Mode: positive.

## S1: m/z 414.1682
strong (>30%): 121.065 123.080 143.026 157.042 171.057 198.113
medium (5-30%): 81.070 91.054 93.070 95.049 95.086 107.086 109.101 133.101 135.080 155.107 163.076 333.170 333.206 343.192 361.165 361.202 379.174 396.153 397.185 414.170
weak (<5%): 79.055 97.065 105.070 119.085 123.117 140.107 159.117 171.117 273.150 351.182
Low-mass fragments fit 135.080 C9H11O+, 123.080 C8H11O+, 121.065 C8H9O+. Ranked ion formulas (unconfirmed): C19H29NO7P+ 0.18. RT = 6.7 min

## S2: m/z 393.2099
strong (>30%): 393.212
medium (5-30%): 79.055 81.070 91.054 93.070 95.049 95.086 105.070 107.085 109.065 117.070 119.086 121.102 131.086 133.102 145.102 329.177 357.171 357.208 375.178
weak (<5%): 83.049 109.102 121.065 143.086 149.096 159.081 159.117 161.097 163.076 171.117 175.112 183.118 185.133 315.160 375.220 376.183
Low-mass fragments fit 131.086 C10H11+, 91.054 C7H7+, 79.055 C6H7+. Ranked ion formulas (unconfirmed): C22H33O4S+ 0.45; C16H34NaO9+ 0.27. RT = 6.8 min

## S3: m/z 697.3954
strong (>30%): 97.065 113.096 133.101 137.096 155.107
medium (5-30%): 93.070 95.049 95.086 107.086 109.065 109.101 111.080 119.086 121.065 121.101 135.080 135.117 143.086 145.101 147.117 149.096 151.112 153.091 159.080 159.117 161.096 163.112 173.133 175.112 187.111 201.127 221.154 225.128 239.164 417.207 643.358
Main product ions: 161.096 C11H13O+, 155.107 C9H15O2+, 137.096 C9H13O+, 113.096 C7H13O+, 97.065 C6H9O+, 95.086 C7H11+. Best ion formula, uncertain: C40H57O10+. RT = 6.8 min

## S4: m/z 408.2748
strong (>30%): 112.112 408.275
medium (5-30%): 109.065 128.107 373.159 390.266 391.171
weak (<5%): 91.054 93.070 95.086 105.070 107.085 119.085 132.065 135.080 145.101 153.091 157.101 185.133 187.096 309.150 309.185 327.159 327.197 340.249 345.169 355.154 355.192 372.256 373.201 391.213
Assigned ions: 128.107 C7H14NO+, 112.112 C7H14N+. Ion C23H38NO5+, likely [M+H]+ of C23H37NO5; structure open. RT = 6.8 min

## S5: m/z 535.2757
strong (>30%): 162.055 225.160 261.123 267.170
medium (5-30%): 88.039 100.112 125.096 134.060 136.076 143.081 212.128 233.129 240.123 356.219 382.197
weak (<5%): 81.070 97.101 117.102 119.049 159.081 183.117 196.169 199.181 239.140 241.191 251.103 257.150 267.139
Low-mass fragments fit 136.076 C8H10NO+, 125.096 C8H13O+, 100.112 C6H14N+. RT = 6.8 min

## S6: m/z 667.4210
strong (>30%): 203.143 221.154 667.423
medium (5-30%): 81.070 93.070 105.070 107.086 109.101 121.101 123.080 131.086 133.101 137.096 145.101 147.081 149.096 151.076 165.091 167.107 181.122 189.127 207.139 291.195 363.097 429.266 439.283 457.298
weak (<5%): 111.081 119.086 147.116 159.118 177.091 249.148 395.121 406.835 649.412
Peaks explained: 221.154 C14H21O2+, 207.139 C13H19O2+, 203.143 C14H19O+, 167.107 C10H15O2+, 165.091 C10H13O2+, 151.076 C9H11O2+. Best ion formula, uncertain: C40H59O8+. RT = 7.0 min

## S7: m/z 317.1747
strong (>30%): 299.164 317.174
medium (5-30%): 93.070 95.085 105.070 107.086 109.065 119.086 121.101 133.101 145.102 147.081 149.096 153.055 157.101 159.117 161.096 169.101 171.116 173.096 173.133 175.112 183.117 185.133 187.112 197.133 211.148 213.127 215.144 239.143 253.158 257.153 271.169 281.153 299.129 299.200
Neutral losses: H2O to 299.164, CH2O2 to 271.169, C2H4O2 to 257.153, C6H10O4 to 171.116. Fragments: 299.164 C19H23O3+, 271.169 C18H23O2+. Ion C19H25O4+, likely [M+H]+ of C19H24O4; structure open. RT = 7.1 min

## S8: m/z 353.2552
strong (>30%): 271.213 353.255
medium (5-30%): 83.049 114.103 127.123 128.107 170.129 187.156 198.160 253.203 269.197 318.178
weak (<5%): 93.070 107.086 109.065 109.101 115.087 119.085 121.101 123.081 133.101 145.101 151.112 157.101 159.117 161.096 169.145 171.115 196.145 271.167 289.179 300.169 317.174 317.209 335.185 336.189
Fragment formulas: 271.213 C13H27N4O2+, 198.160 C10H20N3O+, 187.156 C8H19N4O+, 170.129 C8H16N3O+, 114.103 C5H12N3+, 83.049 C5H7O+. Best ion formula, uncertain: C18H33N4O3+. RT = 7.1 min

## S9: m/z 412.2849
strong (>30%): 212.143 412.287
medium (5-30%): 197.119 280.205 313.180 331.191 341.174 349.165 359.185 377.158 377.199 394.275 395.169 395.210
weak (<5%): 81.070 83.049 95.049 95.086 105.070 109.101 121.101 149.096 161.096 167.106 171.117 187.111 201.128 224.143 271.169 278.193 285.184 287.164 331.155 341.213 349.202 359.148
Neutral losses: H2O to 394.275. Fragments: 394.275 C26H36NO2+, 313.180 C20H25O3+, 224.143 C16H18N+, 212.143 C15H18N+. Best ion formula, uncertain: C26H38NO3+. RT = 7.1 min

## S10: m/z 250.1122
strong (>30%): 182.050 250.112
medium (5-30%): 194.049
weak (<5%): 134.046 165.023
Neutral losses: C4H8 to 194.049, C5H8 to 182.050. Assigned ions: 194.049 C7H8N5S+, 182.050 C6H8N5S+. [M+H]+ of C11H15N5S; best candidate, uncertain: N-(3-methylbut-2-enyl)-2-methylsulfanyl-7H-purin-6-amine, CSc1nc(NCC=C(C)C)c2[nH]cnc2n1. RT = 7.2 min.
Ranked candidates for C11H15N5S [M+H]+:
  0.61 N-(3-methylbut-2-enyl)-2-methylsulfanyl-7H-purin-6-amine, CSc1nc(NCC=C(C)C)c2[nH]cnc2n1
  0.39 other

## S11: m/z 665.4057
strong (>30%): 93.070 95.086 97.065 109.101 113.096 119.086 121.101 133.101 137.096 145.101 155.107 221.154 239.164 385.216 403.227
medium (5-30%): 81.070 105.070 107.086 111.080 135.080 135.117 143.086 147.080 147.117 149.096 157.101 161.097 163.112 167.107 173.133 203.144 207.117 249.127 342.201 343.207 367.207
Fragment formulas: 385.216 C27H29O2+, 221.154 C14H21O2+, 155.107 C9H15O2+, 137.096 C9H13O+. Best ion formula, uncertain: C40H57O8+. RT = 7.3 min

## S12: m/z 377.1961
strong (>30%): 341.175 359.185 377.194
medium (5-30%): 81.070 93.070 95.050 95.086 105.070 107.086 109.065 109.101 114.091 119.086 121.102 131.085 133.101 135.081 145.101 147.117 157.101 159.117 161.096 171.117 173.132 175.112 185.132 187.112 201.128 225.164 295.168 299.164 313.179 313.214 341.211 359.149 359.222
Neutral losses: H2O to 359.185, 2 H2O to 341.175, CH2O2 + H2O to 313.179. Fragment formulas: 359.185 C21H27O5+, 341.175 C21H25O4+, 171.117 C13H15+, 119.086 C9H11+, 107.086 C8H11+, 105.070 C8H9+. Ion C21H29O6+, likely [M+H]+ of C21H28O6; structure open. Likely class: Prenol lipids. RT = 7.3 min

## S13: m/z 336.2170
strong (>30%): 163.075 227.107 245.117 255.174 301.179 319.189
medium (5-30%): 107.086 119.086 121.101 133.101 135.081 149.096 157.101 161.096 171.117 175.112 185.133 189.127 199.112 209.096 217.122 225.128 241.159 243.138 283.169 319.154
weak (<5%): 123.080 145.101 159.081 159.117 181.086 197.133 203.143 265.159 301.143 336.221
Neutral losses: NH3 to 319.189, H2O + NH3 to 301.179. Fragment formulas: 319.189 C19H27O4+, 283.169 C19H23O2+, 255.174 C18H23O+, 217.122 C14H17O2+, 171.117 C13H15+, 163.075 C10H11O2+. Ion C19H30NO4+, likely [M+NH4]+ of C19H26O4; structure open. RT = 7.3 min

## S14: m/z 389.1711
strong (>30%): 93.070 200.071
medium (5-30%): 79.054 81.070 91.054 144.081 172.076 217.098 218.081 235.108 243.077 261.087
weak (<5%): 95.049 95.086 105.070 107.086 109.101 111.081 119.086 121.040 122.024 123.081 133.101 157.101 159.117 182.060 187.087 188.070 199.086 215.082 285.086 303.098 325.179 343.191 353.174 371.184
Ranked ion formulas (unconfirmed): C20H25N2O6+ 0.77. Top candidate: [M+H]+ of C20H24N2O6. Under C20H25N2O6+: fragment formulas: 200.071 C12H10NO2+, 172.076 C11H10NO+, 93.070 C7H9+. RT = 7.3 min

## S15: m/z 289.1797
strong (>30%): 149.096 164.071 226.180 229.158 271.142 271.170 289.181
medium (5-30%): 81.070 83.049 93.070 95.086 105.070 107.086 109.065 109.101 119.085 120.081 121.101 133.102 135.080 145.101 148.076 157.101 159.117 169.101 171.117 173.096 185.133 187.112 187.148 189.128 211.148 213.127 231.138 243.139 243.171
Neutral losses: H2O to 271.170, C2H4O2 to 229.158. Low-mass fragments fit 159.117 C12H15+, 149.096 C10H13O+, 135.080 C9H11O+. RT = 7.4 min

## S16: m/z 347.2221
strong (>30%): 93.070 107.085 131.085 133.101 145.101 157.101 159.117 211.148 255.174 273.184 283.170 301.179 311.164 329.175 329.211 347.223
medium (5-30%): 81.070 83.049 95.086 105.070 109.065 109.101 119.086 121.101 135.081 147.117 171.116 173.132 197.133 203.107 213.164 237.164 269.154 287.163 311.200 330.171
Neutral losses: H2O to 329.211, 2 H2O to 311.200, C2H6O to 301.179. Assigned ions: 273.184 C18H25O2+, 211.148 C16H19+. Ion C21H31O4+, likely [M+H]+ of C21H30O4; structure open. RT = 7.4 min

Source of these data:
Source given for the study: environmental samples
Mass spectrometer: Q Exactive
This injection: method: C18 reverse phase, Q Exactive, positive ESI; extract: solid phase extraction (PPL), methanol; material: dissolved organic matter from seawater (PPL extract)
Data set: Lab ETNP 2017 and 2018
